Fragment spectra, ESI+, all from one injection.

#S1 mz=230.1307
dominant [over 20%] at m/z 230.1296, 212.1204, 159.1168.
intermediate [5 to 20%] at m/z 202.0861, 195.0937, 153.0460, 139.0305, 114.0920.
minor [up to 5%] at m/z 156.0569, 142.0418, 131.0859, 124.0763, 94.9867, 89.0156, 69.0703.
Mass differences fit H2O to 212.1204, H2O + NH3 to 195.0937. Fragments with one fitting formula: 114.0920 C6H12NO+. No formula scored well. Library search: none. Retention 3.0 min.

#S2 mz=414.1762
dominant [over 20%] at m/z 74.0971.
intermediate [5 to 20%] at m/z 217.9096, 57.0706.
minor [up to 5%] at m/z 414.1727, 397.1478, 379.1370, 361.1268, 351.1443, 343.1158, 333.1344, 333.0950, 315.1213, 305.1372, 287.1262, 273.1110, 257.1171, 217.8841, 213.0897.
Best ion formula, uncertain: C19H28NO9+. This scan alone may not settle the call. Retention 3.9 min.
Fragment ions: 57.0706 = C4H9+; 333.1344 = C18H21O6+ (loss of CH7NO3); 414.1727 = C19H28NO9+ precursor

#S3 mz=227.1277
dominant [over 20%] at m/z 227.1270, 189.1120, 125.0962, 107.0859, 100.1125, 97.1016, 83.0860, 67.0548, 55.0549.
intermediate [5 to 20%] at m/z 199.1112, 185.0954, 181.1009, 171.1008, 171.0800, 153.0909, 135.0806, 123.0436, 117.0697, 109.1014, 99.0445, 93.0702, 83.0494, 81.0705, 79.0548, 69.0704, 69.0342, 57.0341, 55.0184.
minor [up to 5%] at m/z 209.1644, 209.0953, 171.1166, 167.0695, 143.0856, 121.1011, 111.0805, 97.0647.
Mass differences fit C6H10O4 to 81.0705. Fragments with one fitting formula: 135.0806 C9H11O+, 125.0962 C8H13O+, 111.0805 C7H11O+, 109.1014 C8H13+, 107.0859 C8H11+, 99.0445 C5H7O2+, 97.1016 C7H13+, 97.0647 C6H9O+, 93.0702 C7H9+, 83.0860 C6H11+, 83.0494 C5H7O+, 81.0705 C6H9+, 79.0548 C6H7+, 69.0704 C5H9+, 69.0342 C4H5O+, 67.0548 C5H7+, 57.0341 C3H5O+, 55.0184 C3H3O+. No formula scored well. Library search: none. Retention 4.3 min.

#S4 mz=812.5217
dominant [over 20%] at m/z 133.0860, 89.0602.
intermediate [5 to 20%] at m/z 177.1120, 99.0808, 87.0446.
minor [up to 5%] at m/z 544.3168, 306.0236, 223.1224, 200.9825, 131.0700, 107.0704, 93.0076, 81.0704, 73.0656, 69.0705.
Ion C36H78NO18+, likely [M+NH4]+ of C36H74O18; structure open. Class: Organooxygen compounds. Retention 5.3 min.
Fragment ions: 87.0446 = C4H7O2+; 89.0602 = C4H9O2+; 99.0808 = C6H11O+; 133.0860 = C6H13O3+; 177.1120 = C8H17O4+
Structure candidates for C36H74O18 [M+NH4]+, most likely first: CCC(COCCOCCOCCOCCOCCO)(COCCOCCOCCOCCOCCO)COCCOCCOCCOCCOCCO 30%; CCC(COCCOCCOCCOCCO)(COCCOCCOCCOCCO)COCCOCCOCCOCCOCCOCCOCCO (in silico) 5%; CCC(CO)(COCCOCCOCCOCCOCCOCCOCCO)COCCOCCOCCOCCOCCOCCOCCOCCO (in silico) 4%; something else 61%

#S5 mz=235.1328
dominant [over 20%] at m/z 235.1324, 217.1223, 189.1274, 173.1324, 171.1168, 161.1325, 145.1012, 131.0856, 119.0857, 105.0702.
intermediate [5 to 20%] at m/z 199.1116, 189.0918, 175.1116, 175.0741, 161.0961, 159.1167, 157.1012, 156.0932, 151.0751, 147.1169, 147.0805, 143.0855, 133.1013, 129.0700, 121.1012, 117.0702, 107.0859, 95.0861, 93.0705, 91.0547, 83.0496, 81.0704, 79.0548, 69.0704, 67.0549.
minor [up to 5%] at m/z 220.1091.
Ion C14H19O3+, likely [M+H]+ of C14H18O3; structure open. Retention 5.2 min.
Fragment ions: 67.0549 = C5H7+; 69.0704 = C5H9+; 79.0548 = C6H7+; 81.0704 = C6H9+; 83.0496 = C5H7O+; 91.0547 = C7H7+; 93.0705 = C7H9+; 95.0861 = C7H11+; 105.0702 = C8H9+; 107.0859 = C8H11+; 117.0702 = C9H9+; 119.0857 = C9H11+; 121.1012 = C9H13+; 129.0700 = C10H9+; 131.0856 = C10H11+; 133.1013 = C10H13+; 143.0855 = C11H11+ (loss of C3H8O3); 145.1012 = C11H13+ (loss of C3H6O3); 147.0805 = C10H11O+ (loss of C4H8O2); 147.1169 = C11H15+ (loss of C3H4O3); 151.0751 = C9H11O2+ (loss of C5H8O); 157.1012 = C12H13+ (loss of C2H6O3); 159.1167 = C12H15+ (loss of C2H4O3); 161.0961 = C11H13O+ (loss of C3H6O2); 161.1325 = C12H17+ (loss of C2H2O3); 171.1168 = C13H15+ (loss of CH2O2 + H2O); 173.1324 = C13H17+ (loss of CH2O3); 175.1116 = C12H15O+ (loss of C2H4O2); 189.0918 = C12H13O2+ (loss of C2H6O); 189.1274 = C13H17O+ (loss of CH2O2); 199.1116 = C14H15O+ (loss of 2 H2O); 217.1223 = C14H17O2+ (loss of H2O); 235.1324 = C14H19O3+ precursor

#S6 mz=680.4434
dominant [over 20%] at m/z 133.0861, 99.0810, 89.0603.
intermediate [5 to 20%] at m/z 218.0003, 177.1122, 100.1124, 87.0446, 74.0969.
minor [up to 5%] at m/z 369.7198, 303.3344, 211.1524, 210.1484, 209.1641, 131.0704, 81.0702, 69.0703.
[M+NH4]+ of C30H62O15; a weak lead is OCCOCCOCCOCCOCCOCCOCCCCOCCOCCOCCOCCOCCOCCOCCO or something close to it. Class: Organooxygen compounds. Retention 4.9 min.
Fragment ions: 69.0703 = C5H9+; 81.0702 = C6H9+; 87.0446 = C4H7O2+; 89.0603 = C4H9O2+; 99.0810 = C6H11O+; 133.0861 = C6H13O3+; 177.1122 = C8H17O4+
Structure candidates for C30H62O15 [M+NH4]+, most likely first: CCOCCOCCOCCOCCOCCOCCOCCOCCOCCOCCOCCOCCOCCOCCO 30%; OCCOCCOCCOCCOCCOCCOCCCCOCCOCCOCCOCCOCCOCCOCCO 17%; something else 53%

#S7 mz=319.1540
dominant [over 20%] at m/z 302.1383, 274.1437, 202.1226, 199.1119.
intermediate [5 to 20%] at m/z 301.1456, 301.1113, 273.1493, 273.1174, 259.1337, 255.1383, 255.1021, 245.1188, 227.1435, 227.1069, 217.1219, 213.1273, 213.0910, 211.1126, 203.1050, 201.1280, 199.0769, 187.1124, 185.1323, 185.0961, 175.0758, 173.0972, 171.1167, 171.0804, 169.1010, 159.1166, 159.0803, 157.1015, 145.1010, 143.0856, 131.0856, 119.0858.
Mass differences fit CH2O2 to 273.1493, CH2O2 + H2O to 255.1383, C5H8O4 to 187.1124, C6H10O5 to 157.1015. Fragments with one fitting formula: 157.1015 C12H13+, 143.0856 C11H11+, 131.0856 C10H11+, 119.0858 C9H11+. No formula scored well. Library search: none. Retention 4.2 min.

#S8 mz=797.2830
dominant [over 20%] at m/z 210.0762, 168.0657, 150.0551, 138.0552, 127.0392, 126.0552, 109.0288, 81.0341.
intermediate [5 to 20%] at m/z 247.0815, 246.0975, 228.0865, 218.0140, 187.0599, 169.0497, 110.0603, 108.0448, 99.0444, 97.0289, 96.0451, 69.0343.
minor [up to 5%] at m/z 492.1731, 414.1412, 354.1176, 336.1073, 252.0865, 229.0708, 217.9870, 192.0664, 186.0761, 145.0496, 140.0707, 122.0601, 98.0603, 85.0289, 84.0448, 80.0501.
Best ion formula, uncertain: C32H49N2O21+. Retention 3.2 min.
Fragment ions: 69.0343 = C4H5O+; 81.0341 = C5H5O+; 85.0289 = C4H5O2+; 96.0451 = C5H6NO+; 97.0289 = C5H5O2+; 98.0603 = C5H8NO+; 99.0444 = C5H7O2+; 108.0448 = C6H6NO+; 109.0288 = C6H5O2+; 110.0603 = C6H8NO+; 122.0601 = C7H8NO+; 126.0552 = C6H8NO2+; 127.0392 = C6H7O3+; 138.0552 = C7H8NO2+; 150.0551 = C8H8NO2+; 168.0657 = C8H10NO3+; 169.0497 = C8H9O4+; 187.0599 = C8H11O5+; 210.0762 = C10H12NO4+; 228.0865 = C10H14NO5+; 229.0708 = C10H13O6+; 246.0975 = C10H16NO6+; 247.0815 = C10H15O7+

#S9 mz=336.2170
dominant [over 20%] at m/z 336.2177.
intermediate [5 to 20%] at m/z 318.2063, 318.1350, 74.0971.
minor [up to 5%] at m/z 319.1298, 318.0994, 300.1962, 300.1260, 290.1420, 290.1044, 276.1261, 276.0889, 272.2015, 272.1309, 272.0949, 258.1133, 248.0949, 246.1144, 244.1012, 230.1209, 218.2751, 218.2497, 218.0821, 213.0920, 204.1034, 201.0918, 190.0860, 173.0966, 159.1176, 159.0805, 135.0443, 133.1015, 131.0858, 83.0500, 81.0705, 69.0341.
Ion C19H30NO4+, likely [M+H]+ of C19H29NO4; structure open. Retention 3.1 min.

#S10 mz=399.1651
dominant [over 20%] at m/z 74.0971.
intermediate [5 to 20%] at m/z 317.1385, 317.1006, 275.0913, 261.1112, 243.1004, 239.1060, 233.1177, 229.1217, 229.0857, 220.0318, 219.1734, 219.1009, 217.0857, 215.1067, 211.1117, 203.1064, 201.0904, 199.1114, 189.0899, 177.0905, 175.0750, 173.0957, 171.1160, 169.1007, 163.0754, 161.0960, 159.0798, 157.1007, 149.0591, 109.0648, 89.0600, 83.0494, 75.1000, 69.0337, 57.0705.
Composition C19H27O9+; not identified further. This ion alone may not settle the call. Retention 3.7 min.

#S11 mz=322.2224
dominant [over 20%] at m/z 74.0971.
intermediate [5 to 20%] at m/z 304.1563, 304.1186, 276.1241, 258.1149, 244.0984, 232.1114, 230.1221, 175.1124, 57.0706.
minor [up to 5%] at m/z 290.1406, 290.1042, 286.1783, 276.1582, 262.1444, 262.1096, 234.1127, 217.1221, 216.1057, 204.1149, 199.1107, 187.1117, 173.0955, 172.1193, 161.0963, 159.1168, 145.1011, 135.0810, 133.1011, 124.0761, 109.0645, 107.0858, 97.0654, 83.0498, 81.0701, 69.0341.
Fragments with one fitting formula: 74.0971 C4H12N+. Ranked ion formulas (unconfirmed): C15H32NO6+ (score 0.25, explains 36%). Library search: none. Retention 4.0 min.

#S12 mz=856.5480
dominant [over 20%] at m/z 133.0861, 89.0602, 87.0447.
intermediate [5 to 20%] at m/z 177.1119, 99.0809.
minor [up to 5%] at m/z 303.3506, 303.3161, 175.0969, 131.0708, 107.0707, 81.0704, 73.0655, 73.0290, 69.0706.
Best ion formula, uncertain: C38H82NO19+. Class: Organooxygen compounds. Retention 5.3 min.
Fragment ions: 87.0447 = C4H7O2+; 89.0602 = C4H9O2+; 99.0809 = C6H11O+; 133.0861 = C6H13O3+; 177.1119 = C8H17O4+
Structure candidates for C38H78O19 [M+NH4]+, most likely first: CCC(CO)(COCCOCCOCCOCCOCCOCCOCCOCCO)COCCOCCOCCOCCOCCOCCOCCOCCO (in silico) 8%; OCCOCCOCCOCCOCCOCCOCCOCCOCCCCOCCOCCOCCOCCOCCOCCOCCOCCOCCO 4%; something else 88%

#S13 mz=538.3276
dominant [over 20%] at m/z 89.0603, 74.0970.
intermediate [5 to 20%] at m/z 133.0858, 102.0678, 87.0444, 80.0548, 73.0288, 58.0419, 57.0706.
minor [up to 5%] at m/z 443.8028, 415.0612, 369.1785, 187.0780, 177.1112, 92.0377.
Fragments with one fitting formula: 89.0603 C4H9O2+, 87.0444 C4H7O2+, 74.0970 C4H12N+, 73.0288 C3H5O2+. No formula scored well. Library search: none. Retention 5.1 min.

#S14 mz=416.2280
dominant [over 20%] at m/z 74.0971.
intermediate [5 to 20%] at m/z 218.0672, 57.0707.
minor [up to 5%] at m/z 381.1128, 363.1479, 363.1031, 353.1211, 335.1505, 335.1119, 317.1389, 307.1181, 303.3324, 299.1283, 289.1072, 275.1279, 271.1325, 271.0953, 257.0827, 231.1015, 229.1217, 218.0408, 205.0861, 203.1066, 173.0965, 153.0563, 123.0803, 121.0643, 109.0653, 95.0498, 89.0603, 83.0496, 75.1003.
Best ion formula, uncertain: C20H34NO8+. The call may need more than this one scan. Retention 3.9 min.
Fragment ions: 57.0707 = C4H9+; 74.0971 = C4H12N+; 218.0672 = C8H12NO6+; 317.1389 = C18H21O5+ (loss of C2H13NO3)

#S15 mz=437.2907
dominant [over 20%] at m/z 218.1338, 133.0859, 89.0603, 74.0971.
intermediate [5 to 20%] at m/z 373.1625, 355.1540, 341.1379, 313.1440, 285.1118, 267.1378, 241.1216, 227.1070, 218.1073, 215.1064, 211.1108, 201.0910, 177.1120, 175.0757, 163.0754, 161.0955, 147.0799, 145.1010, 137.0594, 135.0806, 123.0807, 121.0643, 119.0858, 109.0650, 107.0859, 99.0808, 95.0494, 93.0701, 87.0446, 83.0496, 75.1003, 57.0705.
Fragments with one fitting formula: 135.0806 C9H11O+, 133.0859 C6H13O3+, 123.0807 C8H11O+, 119.0858 C9H11+, 109.0650 C7H9O+, 107.0859 C8H11+, 99.0808 C6H11O+, 95.0494 C6H7O+, 93.0701 C7H9+, 89.0603 C4H9O2+, 87.0446 C4H7O2+, 83.0496 C5H7O+, 74.0971 C4H12N+, 57.0705 C4H9+. No formula scored well. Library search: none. Retention 5.3 min.

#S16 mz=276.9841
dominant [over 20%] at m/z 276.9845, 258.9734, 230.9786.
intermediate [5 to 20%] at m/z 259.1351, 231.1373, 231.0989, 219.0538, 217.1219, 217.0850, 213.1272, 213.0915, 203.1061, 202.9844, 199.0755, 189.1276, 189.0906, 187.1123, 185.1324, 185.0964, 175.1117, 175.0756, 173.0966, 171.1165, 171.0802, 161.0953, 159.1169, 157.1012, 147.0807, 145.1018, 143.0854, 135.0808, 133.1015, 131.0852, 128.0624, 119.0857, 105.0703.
Reads as inorganic or metal-containing ion. This scan alone may not settle the call. Retention 4.4 min.

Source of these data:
Source given for the study: environmental samples
Mass spectrometer: Q Exactive
Sample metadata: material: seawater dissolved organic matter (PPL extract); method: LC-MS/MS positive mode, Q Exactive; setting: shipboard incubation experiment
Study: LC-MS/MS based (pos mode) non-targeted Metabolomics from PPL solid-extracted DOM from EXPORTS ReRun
